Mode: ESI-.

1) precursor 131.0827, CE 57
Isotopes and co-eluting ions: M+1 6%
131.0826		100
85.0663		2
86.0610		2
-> Ion formula C5H11N2O2-; adduct and structure open. May be an in-source fragment. Retention 9.6 min.

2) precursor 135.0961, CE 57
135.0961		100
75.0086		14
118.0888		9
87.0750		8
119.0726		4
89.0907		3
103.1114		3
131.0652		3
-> Mass differences fit CH2O2 to 89.0907. Retention 9.6 min.

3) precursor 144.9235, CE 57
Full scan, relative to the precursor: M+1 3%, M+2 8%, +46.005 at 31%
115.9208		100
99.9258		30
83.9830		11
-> Reads as inorganic or metal-containing ion. This scan alone may not settle the call. Confidence 0.78. Retention 9.6 min.

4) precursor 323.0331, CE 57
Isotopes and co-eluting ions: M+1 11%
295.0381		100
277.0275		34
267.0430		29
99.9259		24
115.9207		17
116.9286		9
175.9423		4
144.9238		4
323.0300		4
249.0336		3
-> Mass differences fit CO to 295.0381, CH2O2 to 277.0275. Ranked ion formulas (unconfirmed): C14H12O7P- (48% of fragment height). Under C14H12O7P-: peaks explained: 295.0381 C13H12O6P-, 277.0275 C13H10O5P-, 267.0430 C12H12O5P-. Retention 9.6 min.

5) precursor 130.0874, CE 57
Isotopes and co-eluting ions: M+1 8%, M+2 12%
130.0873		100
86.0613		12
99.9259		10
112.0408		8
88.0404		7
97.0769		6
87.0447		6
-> Ion C6H12NO2-, likely [M-H]- of C6H13NO2; structure open. Confidence 0.84. Retention 9.6 min.
Peak formulas, by exact mass: 86.0613 C4H8NO- | 87.0447 C4H7O2- | 88.0404 C3H6NO2- | 130.0873 C6H12NO2- precursor
Candidates for C6H13NO2 [M-H]-, with the chance of each: 14% Leucine, CC(C)CC(N)C(=O)O | 4% 2-(propan-2-ylamino)propanoic acid, CC(C)NC(C)C(=O)O | 82% something else

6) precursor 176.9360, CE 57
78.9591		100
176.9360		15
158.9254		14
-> Reads as inorganic or metal-containing ion. This scan alone may not settle the call. Confidence 0.78. Retention 9.6 min.

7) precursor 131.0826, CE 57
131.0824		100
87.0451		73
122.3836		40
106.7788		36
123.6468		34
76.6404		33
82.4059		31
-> Ion formula C5H11N2O2-; adduct and structure open. This scan alone may not settle the call. Some main peaks are unassigned, so the spectrum may be mixed. Retention 9.6 min.

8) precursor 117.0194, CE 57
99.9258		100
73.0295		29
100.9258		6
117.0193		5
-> [M-H]- of C4H6O4, probably Succinic acid, O=C(O)CCC(=O)O. The spectrum may be mixed. Retention 9.7 min.

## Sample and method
Organism listed for the study: Eggerthella lenta
Mass spectrometer: Thermo Q Exactive HF hybrid Orbitrap
This injection: arg group: HR; material: Bacterial culture supernatant; time: 56
Title: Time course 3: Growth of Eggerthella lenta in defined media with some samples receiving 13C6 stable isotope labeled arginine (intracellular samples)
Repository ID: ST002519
